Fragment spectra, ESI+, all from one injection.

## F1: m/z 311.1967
[311.1956,100] [precursor], [211.1443,13] [C11H19N2O2+], [84.0808,10] [C5H10N+], [126.0910,8] [C7H12NO+], [70.0654,7] [C4H8N+],
[86.0965,6] [C5H12N+], [120.0808,4] [C8H10N+], [72.0812,3] [C4H10N+], [129.1023,3] [C6H13N2O+], [97.0762,3] [C5H9N2+],
[55.0548,2] [C4H7+], [197.1283,2] [C10H17N2O2+], [110.0710,2], [69.0701,2] [C5H9+], [81.0701,2] [C6H9+],
[131.0703,2] [C6H11O3+], [107.0485,2] [C7H7O+], [119.0856,2] [C9H11+], [60.0450,2] [C2H6NO+], [50.0614,1]
Result: Best ion formula, uncertain: C16H27N2O4+. A better scan would help confirm this. (p = 0.73). It comes off at 2.8 min.

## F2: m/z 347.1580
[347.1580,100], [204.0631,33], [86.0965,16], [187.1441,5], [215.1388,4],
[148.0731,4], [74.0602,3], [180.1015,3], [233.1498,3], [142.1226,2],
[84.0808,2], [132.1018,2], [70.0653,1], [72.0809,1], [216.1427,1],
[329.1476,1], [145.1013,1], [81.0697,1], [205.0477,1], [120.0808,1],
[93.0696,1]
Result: By mass alone: 142.1226 C8H16NO+, 132.1018 C6H14NO2+, 86.0965 C5H12N+, 84.0808 C5H10N+, 74.0602 C3H8NO+. Possible markers: 86.0965 (leucine or isoleucine immonium). It comes off at 2.8 min.

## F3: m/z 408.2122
[86.0965,100] [C5H12N+], [215.1391,69] [C10H19N2O3+], [166.0862,62] [C9H12NO2+], [120.0808,52] [C8H10N+], [197.1285,40] [C10H17N2O2+],
[238.0371,19], [129.0658,17] [C5H9N2O2+], [84.0443,16] [C4H6NO+], [70.0654,15] [C4H8N+], [243.1335,15] [C11H19N2O4+],
[72.0811,15] [C4H10N+], [102.0550,11] [C4H8NO2+], [84.0809,10] [C5H10N+], [363.1236,10], [136.0753,9] [C8H10NO+],
[225.1231,8] [C11H17N2O3+], [129.1026,5] [C6H13N2O+], [87.0996,5], [256.0500,4], [69.0702,4],
[170.1174,4], [199.1805,4], [345.1115,3], [121.0839,3], [355.2313,3],
[147.1133,3], [216.1430,3], [167.0901,3], [130.0860,2], [76.9256,2],
[56.0500,2]
Result: [M+H]+ of C20H29N3O6; a weak lead is Glu-Ile-Phe, CCC(C)C(NC(=O)C(N)CCC(=O)O)C(=O)NC(Cc1ccccc1)C(=O)O or something close to it. Class: Polypeptides. (p = 0.53). It comes off at 2.8 min.
Structure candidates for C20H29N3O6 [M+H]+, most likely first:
- Glu-Leu-Phe, CC(C)CC(NC(=O)C(N)CCC(=O)O)C(=O)NC(Cc1ccccc1)C(=O)O (0.30)
- Glu-Ile-Phe, CCC(C)C(NC(=O)C(N)CCC(=O)O)C(=O)NC(Cc1ccccc1)C(=O)O (0.28)
- not listed (0.42)

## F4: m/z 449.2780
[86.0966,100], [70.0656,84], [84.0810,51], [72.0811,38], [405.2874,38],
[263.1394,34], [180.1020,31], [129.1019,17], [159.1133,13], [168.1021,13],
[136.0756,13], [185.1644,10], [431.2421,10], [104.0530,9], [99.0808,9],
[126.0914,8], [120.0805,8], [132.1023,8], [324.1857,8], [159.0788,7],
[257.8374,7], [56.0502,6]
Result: Losses from the precursor: CO2 to 405.2874. By mass alone: 136.0756 C8H10NO+, 132.1023 C6H14NO2+, 126.0914 C7H12NO+, 120.0805 C8H10N+, 99.0808 C6H11O+, 86.0966 C5H12N+, 84.0810 C5H10N+, 72.0811 C4H10N+, 70.0656 C4H8N+, 56.0502 C3H6N+. Possible markers: 86.0966 (leucine or isoleucine immonium), 84.0810 (lysine or pipecolate immonium), 70.0656 (proline immonium). It comes off at 2.8 min.

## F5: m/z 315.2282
[130.0862,100] [C6H12NO2+], [112.0756,28] [C6H10NO+], [84.0808,23] [C5H10N+], [86.0965,23] [C5H12N+], [156.1383,19] [C9H18NO+],
[279.1250,18], [149.0596,13] [C9H9O2+], [126.0914,12] [C7H12NO+], [70.0654,9] [C4H8N+], [157.1342,8] [C8H17N2O+],
[280.1271,7], [95.0856,6] [C7H11+], [72.0809,6] [C4H10N+], [81.0699,3], [101.0597,3],
[129.1020,3], [232.9281,3], [83.0856,3], [169.1584,3], [151.1483,3],
[69.0703,2], [102.0550,2], [100.0755,2], [315.2296,2] [precursor], [152.1516,2]
Result: Best ion formula, uncertain: C16H31N2O4+. The call may need more than this one scan. (p = 0.55). It comes off at 2.8 min.

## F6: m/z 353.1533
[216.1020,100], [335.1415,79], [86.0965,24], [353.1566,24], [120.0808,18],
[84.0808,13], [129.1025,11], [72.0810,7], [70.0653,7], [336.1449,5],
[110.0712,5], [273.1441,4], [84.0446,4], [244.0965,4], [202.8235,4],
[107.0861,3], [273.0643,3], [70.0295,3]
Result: Candidate ion formulas, none certain: C17H25N2O4S+ (score 0.33, explains 79%). By mass alone: 129.1025 C6H13N2O+, 120.0808 C8H10N+, 86.0965 C5H12N+, 84.0808 C5H10N+, 72.0810 C4H10N+, 70.0653 C4H8N+. Possible markers: 120.0808 (phenylalanine immonium), 86.0965 (leucine or isoleucine immonium). It comes off at 2.8 min.

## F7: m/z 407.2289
[86.0965,100] [C5H12N+], [70.0653,21] [C4H8N+], [120.0808,20] [C8H10N+], [72.0810,19] [C4H10N+], [84.0808,18] [C5H10N+],
[131.1179,12] [C6H15N2O+], [242.1502,11] [C11H20N3O3+], [166.0865,6] [C9H12NO2+], [215.1396,5] [C10H19N2O3+], [116.0708,5] [C5H10NO2+],
[225.1246,5], [129.1025,5] [C6H13N2O+], [148.0733,4], [271.2049,4], [132.1010,4],
[282.0403,4], [100.0207,3]
Result: Likely formula C20H30N4O5 ([M+H]+, ion C20H31N4O5+). (p = 0.99). It comes off at 2.8 min.
Structure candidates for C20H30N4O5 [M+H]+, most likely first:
- Leu-Gln-Phe, CC(C)CC(N)C(=O)NC(CCC(N)=O)C(=O)NC(Cc1ccccc1)C(=O)O (0.27)
- Ile-Gln-Phe, CCC(C)C(N)C(=O)NC(CCC(N)=O)C(=O)NC(Cc1ccccc1)C(=O)O (0.03)
- not listed (0.70)

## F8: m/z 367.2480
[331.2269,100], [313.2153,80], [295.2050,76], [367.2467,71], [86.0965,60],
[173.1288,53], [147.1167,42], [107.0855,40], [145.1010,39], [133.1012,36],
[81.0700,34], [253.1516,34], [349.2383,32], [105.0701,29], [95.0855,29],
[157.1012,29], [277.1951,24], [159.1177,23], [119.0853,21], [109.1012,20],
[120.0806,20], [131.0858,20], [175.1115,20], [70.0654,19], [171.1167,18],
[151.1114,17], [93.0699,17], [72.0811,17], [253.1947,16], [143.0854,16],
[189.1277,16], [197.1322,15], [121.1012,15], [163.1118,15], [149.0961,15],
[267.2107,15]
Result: Losses from the precursor: H2O to 349.2383, 2 H2O to 331.2269. By mass alone: 163.1118 C11H15O+, 157.1012 C12H13+, 149.0961 C10H13O+, 147.1167 C11H15+, 145.1010 C11H13+, 143.0854 C11H11+, 133.1012 C10H13+, 131.0858 C10H11+, 121.1012 C9H13+, 120.0806 C8H10N+, 119.0853 C9H11+, 109.1012 C8H13+, 107.0855 C8H11+, 105.0701 C8H9+, 95.0855 C7H11+, 93.0699 C7H9+, 86.0965 C5H12N+, 81.0700 C6H9+, 72.0811 C4H10N+, 70.0654 C4H8N+. Possible markers: 120.0806 (phenylalanine immonium), 86.0965 (leucine or isoleucine immonium), 70.0654 (proline immonium). It comes off at 2.8 min.

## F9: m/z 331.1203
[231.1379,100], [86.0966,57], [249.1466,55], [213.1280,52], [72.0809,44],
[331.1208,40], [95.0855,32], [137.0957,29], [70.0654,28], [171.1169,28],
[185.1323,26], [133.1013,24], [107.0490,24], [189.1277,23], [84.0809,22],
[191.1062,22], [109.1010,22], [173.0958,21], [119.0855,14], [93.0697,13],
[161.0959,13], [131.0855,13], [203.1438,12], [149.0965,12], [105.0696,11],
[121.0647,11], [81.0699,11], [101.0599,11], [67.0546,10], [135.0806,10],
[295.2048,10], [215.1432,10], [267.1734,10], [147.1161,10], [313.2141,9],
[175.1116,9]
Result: By mass alone: 171.1169 C13H15+, 149.0965 C10H13O+, 147.1161 C11H15+, 135.0806 C9H11O+, 133.1013 C10H13+, 131.0855 C10H11+, 121.0647 C8H9O+, 119.0855 C9H11+, 109.1010 C8H13+, 107.0490 C7H7O+, 105.0696 C8H9+, 101.0599 C5H9O2+, 95.0855 C7H11+, 93.0697 C7H9+, 86.0966 C5H12N+, 84.0809 C5H10N+, 81.0699 C6H9+, 72.0809 C4H10N+, 70.0654 C4H8N+, 67.0546 C5H7+. Possible markers: 86.0966 (leucine or isoleucine immonium), 84.0809 (lysine or pipecolate immonium), 70.0654 (proline immonium). It comes off at 2.9 min.

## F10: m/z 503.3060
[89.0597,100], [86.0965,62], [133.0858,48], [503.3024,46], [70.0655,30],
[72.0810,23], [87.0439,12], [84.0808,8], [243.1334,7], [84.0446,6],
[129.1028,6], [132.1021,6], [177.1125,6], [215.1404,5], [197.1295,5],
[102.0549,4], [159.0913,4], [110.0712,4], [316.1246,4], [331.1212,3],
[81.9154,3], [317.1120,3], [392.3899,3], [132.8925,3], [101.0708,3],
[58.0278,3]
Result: Candidate ion formulas, none certain: C23H43N4O8+ (score 0.10, explains 86%). By mass alone: 133.0858 C6H13O3+, 132.1021 C6H14NO2+, 129.1028 C6H13N2O+, 89.0597 C4H9O2+, 87.0439 C4H7O2+, 86.0965 C5H12N+, 84.0808 C5H10N+, 84.0446 C4H6NO+, 72.0810 C4H10N+, 70.0655 C4H8N+. Possible markers: 133.0858 (polyethylene glycol unit), 89.0597 (polyethylene glycol unit), 86.0965 (leucine or isoleucine immonium). It comes off at 2.9 min.

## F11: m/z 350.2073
[86.0965,100] [C5H12N+], [157.1336,76] [C8H17N2O+], [120.0807,26] [C8H10N+], [185.1284,20] [C9H17N2O2+], [166.0863,14] [C9H12NO2+],
[70.0654,14] [C4H8N+], [201.1237,11] [C9H17N2O3+], [191.1184,7] [C11H15N2O+], [143.0944,7], [72.0811,6] [C4H10N+],
[115.0388,4] [C5H7O3+], [158.1368,4], [183.1489,4] [C10H19N2O+], [211.1445,4], [129.1021,4],
[156.1380,4], [84.0809,4], [250.1541,3], [87.0998,3], [156.1023,2],
[185.1647,2]
Result: Likely formula C18H27N3O4 ([M+H]+, ion C18H28N3O4+). Class: Polypeptides. (p = 0.97). It comes off at 2.9 min.
Structure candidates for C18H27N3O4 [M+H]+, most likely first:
- Ala-Ile-Phe, CCC(C)C(NC(=O)C(C)N)C(=O)NC(Cc1ccccc1)C(=O)O (0.08)
- Leu-Ala-Phe, CC(C)CC(N)C(=O)NC(C)C(=O)NC(Cc1ccccc1)C(=O)O (0.05)
- not listed (0.87)

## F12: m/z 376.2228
[86.0964,100] [C5H12N+], [116.0706,72] [C5H10NO2+], [120.0807,65] [C8H10N+], [233.1655,37] [C14H21N2O+], [70.0653,37] [C4H8N+],
[84.0808,20] [C5H10N+], [72.0810,9] [C4H10N+], [261.1590,6] [C15H21N2O2+], [304.1785,5], [263.1381,5] [C14H19N2O3+],
[136.0756,5] [C8H10NO+], [146.8994,4], [259.1415,4], [217.8376,4], [113.9203,4],
[114.0553,4]
Result: [M+H]+ of C20H29N3O4; a weak lead is Leu-Phe-Pro, CC(C)CC(N)C(=O)NC(Cc1ccccc1)C(=O)N1CCCC1C(=O)O or something close to it. (p = 0.52). It comes off at 2.9 min.
Structure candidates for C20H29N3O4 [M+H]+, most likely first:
- Leu-Phe-Pro, CC(C)CC(N)C(=O)NC(Cc1ccccc1)C(=O)N1CCCC1C(=O)O (0.25)
- Ile-Phe-Pro, CCC(C)C(N)C(=O)NC(Cc1ccccc1)C(=O)N1CCCC1C(=O)O (0.09)
- Phe-Leu-Pro, CC(C)CC(NC(=O)C(N)Cc1ccccc1)C(=O)N1CCCC1C(=O)O (0.04)
- Phe-Ile-Pro, CCC(C)C(NC(=O)C(N)Cc1ccccc1)C(=O)N1CCCC1C(=O)O (0.04)
- not listed (0.58)

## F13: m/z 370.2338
[126.0913,100] [C7H12NO+], [83.0856,17] [C6H11+], [325.1752,12] [C16H25N2O5+ (loss of C2H7N)], [200.0911,7] [C9H14NO4+], [86.0964,7] [C5H12N+],
[182.0813,6] [C9H12NO3+], [183.0649,5] [C9H11O4+], [70.0654,5] [C4H8N+], [165.0547,5] [C9H9O3+], [308.1487,5],
[55.0547,4] [C4H7+], [136.0760,4], [127.0946,3], [84.0809,3], [137.0594,3]
Result: Best ion formula, uncertain: C18H32N3O5+. Another ion of the same compound would help confirm this. (p = 0.61). It comes off at 2.9 min.

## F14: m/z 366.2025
[173.1285,100] [C8H17N2O2+], [86.0965,44] [C5H12N+], [201.1236,19] [C9H17N2O3+], [120.0806,14] [C8H10N+], [166.0861,11] [C9H12NO2+],
[329.2108,9], [311.1997,8], [70.0654,6] [C4H8N+], [145.1012,6] [C11H13+], [60.0448,5] [C2H6NO+],
[128.1067,5] [C7H14NO+], [133.1010,5] [C10H13+], [131.0858,5] [C10H11+], [157.1011,5] [C12H13+], [147.1169,5] [C11H15+],
[107.0855,4] [C8H11+], [236.0735,4], [87.0553,4] [C3H7N2O+], [81.0700,4] [C6H9+], [159.1166,4],
[174.1314,4], [312.2023,4], [72.0809,2], [347.2219,2], [265.1936,2],
[84.0808,2], [95.0855,2], [143.0849,2], [330.2141,2]
Result: Likely formula C18H27N3O5 ([M+H]+, ion C18H28N3O5+). Class: Polypeptides. (p = 0.99). It comes off at 2.9 min.
Structure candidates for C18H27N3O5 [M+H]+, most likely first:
- Ser-Leu-Phe, CC(C)CC(NC(=O)C(N)CO)C(=O)NC(Cc1ccccc1)C(=O)O (0.11)
- Leu-Ser-Phe, CC(C)CC(N)C(=O)NC(CO)C(=O)NC(Cc1ccccc1)C(=O)O (0.04)
- not listed (0.85)

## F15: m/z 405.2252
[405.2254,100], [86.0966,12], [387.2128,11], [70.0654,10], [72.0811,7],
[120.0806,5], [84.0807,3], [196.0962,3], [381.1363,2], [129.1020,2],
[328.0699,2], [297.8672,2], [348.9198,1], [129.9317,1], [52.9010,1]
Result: By mass alone: 120.0806 C8H10N+, 86.0966 C5H12N+, 84.0807 C5H10N+, 72.0811 C4H10N+, 70.0654 C4H8N+. Possible markers: 120.0806 (phenylalanine immonium), 86.0966 (leucine or isoleucine immonium), 84.0807 (lysine or pipecolate immonium). It comes off at 2.9 min.

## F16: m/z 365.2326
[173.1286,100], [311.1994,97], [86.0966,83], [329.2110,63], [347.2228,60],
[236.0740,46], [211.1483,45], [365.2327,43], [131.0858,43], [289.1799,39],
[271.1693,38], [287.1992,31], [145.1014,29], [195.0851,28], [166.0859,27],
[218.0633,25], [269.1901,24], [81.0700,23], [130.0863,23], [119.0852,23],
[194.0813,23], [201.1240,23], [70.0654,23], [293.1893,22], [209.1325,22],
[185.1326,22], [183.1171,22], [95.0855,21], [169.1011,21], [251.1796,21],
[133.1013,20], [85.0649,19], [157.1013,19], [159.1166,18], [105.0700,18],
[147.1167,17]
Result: Losses from the precursor: H2O to 347.2228, 2 H2O to 329.2110. By mass alone: 173.1286 C8H17N2O2+, 159.1166 C12H15+, 157.1013 C12H13+, 147.1167 C11H15+, 145.1014 C11H13+, 133.1013 C10H13+, 131.0858 C10H11+, 130.0863 C6H12NO2+, 119.0852 C9H11+, 105.0700 C8H9+, 95.0855 C7H11+, 86.0966 C5H12N+, 85.0649 C5H9O+, 81.0700 C6H9+, 70.0654 C4H8N+. Possible markers: 86.0966 (leucine or isoleucine immonium), 70.0654 (proline immonium). It comes off at 2.9 min.

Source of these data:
Organism: Rattus norvegicus
Mass spectrometer: maXis
Method: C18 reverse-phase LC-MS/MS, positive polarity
Material: feces
Data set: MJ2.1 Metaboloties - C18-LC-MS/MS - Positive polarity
